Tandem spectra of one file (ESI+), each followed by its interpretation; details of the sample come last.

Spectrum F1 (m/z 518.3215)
104.107 ... 23
146.982 ... 999 <C2H5NaO4P+>
313.274 ... 719 <C19H37O3+>
335.256 ... 27
459.249 ... 966 <C21H41NaO7P+ (loss of C3H9N)>
518.322 ... 176 <precursor>
Tentatively the lipid LPC 16:0 (C24H50NO7P, [M+Na]+). Confidence 0.64. RT 1069 s.

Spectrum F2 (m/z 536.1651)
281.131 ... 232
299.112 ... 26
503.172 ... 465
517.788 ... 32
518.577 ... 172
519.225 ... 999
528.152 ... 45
Likely siloxane background ion. A better scan would help confirm this. Confidence 0.93. RT 1075 s.

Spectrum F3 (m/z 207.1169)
91.054 ... 172 <C7H7+>
125.071 ... 17
129.070 ... 747 <C10H9+ (loss of C6H6)>
151.076 ... 20
164.930 ... 141
165.091 ... 15
165.114 ... 66
166.097 ... 19
178.077 ... 69
179.085 ... 79 <C14H11+ (loss of C2H4)>
192.147 ... 28
207.117 ... 999 <precursor>
Best ion formula, uncertain: C16H15+. This spectrum alone may not be enough to confirm it. Confidence 0.84. RT 1035 s.

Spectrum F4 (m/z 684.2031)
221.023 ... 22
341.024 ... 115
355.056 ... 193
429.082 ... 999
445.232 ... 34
Likely siloxane background ion. A better scan would help confirm this. Confidence 0.93. RT 1042 s.

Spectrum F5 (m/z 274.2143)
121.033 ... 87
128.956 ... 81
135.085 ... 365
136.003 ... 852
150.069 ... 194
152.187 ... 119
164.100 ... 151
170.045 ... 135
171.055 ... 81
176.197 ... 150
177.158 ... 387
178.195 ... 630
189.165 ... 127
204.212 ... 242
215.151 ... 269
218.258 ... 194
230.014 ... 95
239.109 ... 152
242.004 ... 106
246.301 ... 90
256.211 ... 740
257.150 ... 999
The ion is C16H29NNaO+. This ion alone may not settle the call. RT 1037 s.

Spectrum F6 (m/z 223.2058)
95.085 ... 40 <C7H11+>
97.065 ... 24 <C6H9O+>
97.101 ... 36 <C7H13+>
107.086 ... 16 <C8H11+>
109.101 ... 44 <C8H13+>
111.081 ... 35 <C7H11O+>
111.117 ... 24 <C8H15+>
121.101 ... 38 <C9H13+>
123.117 ... 47 <C9H15+>
125.096 ... 22 <C8H13O+ (loss of C7H14)>
135.117 ... 53 <C10H15+ (loss of C5H12O)>
137.133 ... 19 <C10H17+ (loss of C5H10O)>
139.112 ... 31 <C9H15O+ (loss of C6H12)>
149.133 ... 51 <C11H17+ (loss of C4H10O)>
153.128 ... 27 <C10H17O+ (loss of C5H10)>
163.149 ... 21 <C12H19+ (loss of C3H8O)>
164.958 ... 101
165.164 ... 12 <C12H21+ (loss of C3H6O)>
167.143 ... 19 <C11H19O+ (loss of C4H8)>
205.195 ... 192 <C15H25+ (loss of H2O)>
207.033 ... 38
223.206 ... 999 <precursor>
C15H27O+; most likely C15H26O as [M+H]+. No structure assigned. Confidence 0.81. RT 1052 s.

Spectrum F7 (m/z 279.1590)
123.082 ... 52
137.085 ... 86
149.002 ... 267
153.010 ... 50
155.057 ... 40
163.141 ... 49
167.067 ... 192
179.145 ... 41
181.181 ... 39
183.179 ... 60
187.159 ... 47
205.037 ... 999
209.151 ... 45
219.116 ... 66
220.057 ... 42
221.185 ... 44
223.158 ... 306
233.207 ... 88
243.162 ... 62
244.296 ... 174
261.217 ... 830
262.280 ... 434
Best ion formula, uncertain: C16H23O4+. Some main peaks are unassigned, so the spectrum may be mixed. RT 1072 s.

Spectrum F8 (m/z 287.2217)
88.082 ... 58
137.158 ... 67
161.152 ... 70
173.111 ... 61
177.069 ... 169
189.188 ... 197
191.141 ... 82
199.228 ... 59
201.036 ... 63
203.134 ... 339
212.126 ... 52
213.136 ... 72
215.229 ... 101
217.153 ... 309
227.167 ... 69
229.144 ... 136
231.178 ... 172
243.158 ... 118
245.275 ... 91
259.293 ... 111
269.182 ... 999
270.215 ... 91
The ion is C16H31O4+. A better scan would help confirm this. Some main peaks are unassigned, so the spectrum may be mixed. RT 1074 s.

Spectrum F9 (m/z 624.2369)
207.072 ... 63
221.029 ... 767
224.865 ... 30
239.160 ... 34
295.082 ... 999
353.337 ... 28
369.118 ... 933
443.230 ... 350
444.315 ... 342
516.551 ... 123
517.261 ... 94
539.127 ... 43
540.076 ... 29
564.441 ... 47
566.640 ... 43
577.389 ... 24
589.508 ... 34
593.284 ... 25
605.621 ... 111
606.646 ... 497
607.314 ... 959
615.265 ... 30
Likely siloxane background ion. A better scan would help confirm this. Confidence 0.93. RT 1058 s.

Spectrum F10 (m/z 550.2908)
163.960 ... 91
221.055 ... 71 <C6H15NaO5P+>
295.150 ... 28
369.129 ... 90
409.397 ... 52
427.372 ... 78
443.244 ... 24
465.102 ... 27
489.339 ... 31
490.248 ... 35
492.499 ... 51
505.420 ... 21
507.272 ... 999 <C25H43NNaO6P+•>
508.353 ... 128
532.337 ... 136
533.293 ... 241
541.727 ... 113
Probably LPE 22:5, C27H46NO7P, as [M+Na]+. A better scan would help confirm this. Confidence 0.76. RT 1039 s.

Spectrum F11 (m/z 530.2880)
93.070 ... 43 <C7H9+>
95.085 ... 79 <C7H11+>
103.039 ... 913 <C4H7O3+>
105.070 ... 82 <C8H9+>
107.086 ... 53 <C8H11+>
119.085 ... 181 <C9H11+>
121.101 ... 90 <C9H13+>
128.954 ... 49
131.087 ... 79
133.101 ... 70 <C10H13+>
145.101 ... 51 <C11H13+>
157.050 ... 233 <C7H9O4+>
157.101 ... 58 <C12H13+>
171.116 ... 62
203.179 ... 291 <C15H23+>
225.112 ... 88 <C12H17O4+>
269.227 ... 140 <C20H29+>
330.279 ... 93 <C22H36NO+>
387.290 ... 119 <C25H39O3+>
388.293 ... 111
389.266 ... 999
471.250 ... 187 <C24H40O7P+ (loss of C2H5NO)>
The ion is C26H45NO8P+. Likely class: Glycerophospholipids. Confidence 0.98. RT 1034 s.

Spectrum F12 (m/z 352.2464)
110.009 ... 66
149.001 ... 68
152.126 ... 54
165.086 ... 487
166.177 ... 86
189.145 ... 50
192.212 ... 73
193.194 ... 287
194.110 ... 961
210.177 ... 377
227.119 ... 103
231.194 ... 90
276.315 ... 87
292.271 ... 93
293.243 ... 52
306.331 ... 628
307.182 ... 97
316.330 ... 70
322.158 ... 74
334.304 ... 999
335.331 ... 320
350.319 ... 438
Best ion formula, uncertain: C18H35NNaO4+. A better scan would help confirm this. Some main peaks are unassigned, so the spectrum may be mixed. RT 1083 s.

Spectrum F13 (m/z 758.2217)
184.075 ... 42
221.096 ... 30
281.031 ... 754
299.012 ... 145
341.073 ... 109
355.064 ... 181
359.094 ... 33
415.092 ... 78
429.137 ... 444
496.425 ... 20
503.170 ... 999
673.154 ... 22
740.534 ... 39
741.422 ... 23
Likely siloxane background ion. A better scan would help confirm this. Confidence 0.93. RT 1064 s.

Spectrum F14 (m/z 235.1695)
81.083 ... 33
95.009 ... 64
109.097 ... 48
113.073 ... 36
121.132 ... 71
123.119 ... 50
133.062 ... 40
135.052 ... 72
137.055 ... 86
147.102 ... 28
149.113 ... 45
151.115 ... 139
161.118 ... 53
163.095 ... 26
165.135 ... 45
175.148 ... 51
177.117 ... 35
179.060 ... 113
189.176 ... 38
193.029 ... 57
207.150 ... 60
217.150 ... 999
The ion is C15H23O2+. A better scan would help confirm this. Some main peaks are unassigned, so the spectrum may be mixed. RT 1066 s.

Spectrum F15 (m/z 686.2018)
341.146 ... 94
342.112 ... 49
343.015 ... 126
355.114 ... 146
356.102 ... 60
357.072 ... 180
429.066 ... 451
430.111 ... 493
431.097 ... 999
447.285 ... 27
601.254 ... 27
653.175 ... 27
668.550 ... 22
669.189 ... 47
Likely siloxane background ion. A better scan would help confirm this. Confidence 0.93. RT 1044 s.

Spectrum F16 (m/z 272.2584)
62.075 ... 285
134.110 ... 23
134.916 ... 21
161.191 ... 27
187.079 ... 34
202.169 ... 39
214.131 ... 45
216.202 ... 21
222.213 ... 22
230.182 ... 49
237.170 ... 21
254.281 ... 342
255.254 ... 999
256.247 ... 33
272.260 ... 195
Best ion formula, uncertain: C16H34NO2+. A better scan would help confirm this. RT 1081 s.

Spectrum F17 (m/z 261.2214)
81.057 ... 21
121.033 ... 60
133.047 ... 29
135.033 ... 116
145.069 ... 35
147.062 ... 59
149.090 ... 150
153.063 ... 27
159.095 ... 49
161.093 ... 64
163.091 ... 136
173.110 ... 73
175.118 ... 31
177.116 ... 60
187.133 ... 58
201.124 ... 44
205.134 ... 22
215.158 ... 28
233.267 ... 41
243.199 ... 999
Best ion formula, uncertain: C18H29O+. A better scan would help confirm this. Some main peaks are unassigned, so the spectrum may be mixed. RT 1088 s.

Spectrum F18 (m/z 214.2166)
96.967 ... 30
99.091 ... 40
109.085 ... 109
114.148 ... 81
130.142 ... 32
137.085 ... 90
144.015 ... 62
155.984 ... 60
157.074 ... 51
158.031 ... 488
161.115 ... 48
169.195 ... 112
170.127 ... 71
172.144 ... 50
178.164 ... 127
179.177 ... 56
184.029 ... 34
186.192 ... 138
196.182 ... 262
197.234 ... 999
Neutral losses: CH3NO to 169.195. Small ions: 169.195 C12H25+. No confident formula. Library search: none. RT 1048 s.

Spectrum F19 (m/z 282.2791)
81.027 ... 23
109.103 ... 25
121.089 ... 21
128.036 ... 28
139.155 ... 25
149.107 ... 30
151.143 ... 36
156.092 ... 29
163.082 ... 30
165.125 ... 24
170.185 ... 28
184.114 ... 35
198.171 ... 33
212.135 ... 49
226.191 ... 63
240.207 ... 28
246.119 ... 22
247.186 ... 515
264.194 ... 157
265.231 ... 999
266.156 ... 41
Best ion formula, uncertain: C18H36NO+. Some main peaks are unassigned, so the spectrum may be mixed. RT 1040 s.

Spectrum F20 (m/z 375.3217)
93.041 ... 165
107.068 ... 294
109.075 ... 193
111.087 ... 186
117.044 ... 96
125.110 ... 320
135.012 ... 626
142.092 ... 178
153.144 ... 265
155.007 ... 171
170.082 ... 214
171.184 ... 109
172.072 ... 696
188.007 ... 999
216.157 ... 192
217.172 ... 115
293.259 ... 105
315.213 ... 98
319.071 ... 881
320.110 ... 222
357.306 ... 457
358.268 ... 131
Small ions: 170.082 C8H12NO3+, 117.044 C7H5N2+. No confident formula. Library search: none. RT 1080 s.

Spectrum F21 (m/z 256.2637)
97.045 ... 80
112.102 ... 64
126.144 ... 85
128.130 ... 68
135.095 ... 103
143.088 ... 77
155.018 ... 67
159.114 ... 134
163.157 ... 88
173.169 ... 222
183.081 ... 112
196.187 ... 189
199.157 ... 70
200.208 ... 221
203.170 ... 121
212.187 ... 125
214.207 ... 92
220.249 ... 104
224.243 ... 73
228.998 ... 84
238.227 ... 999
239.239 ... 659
Best ion formula, uncertain: C16H34NO+. RT 1067 s.

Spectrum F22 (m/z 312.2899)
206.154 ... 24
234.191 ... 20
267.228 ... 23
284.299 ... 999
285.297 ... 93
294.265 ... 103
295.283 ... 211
The ion is C19H38NO2+. A better scan would help confirm this. RT 1055 s.

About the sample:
Organism: Homo sapiens
Instrument: LTQ Orbitrap Velos
Method: lipidomics, positive mode
Material: Calu-3 2B4 cells
Treatment: MERS-CoV delta16 mutant infection
Time: 18 hours
Study: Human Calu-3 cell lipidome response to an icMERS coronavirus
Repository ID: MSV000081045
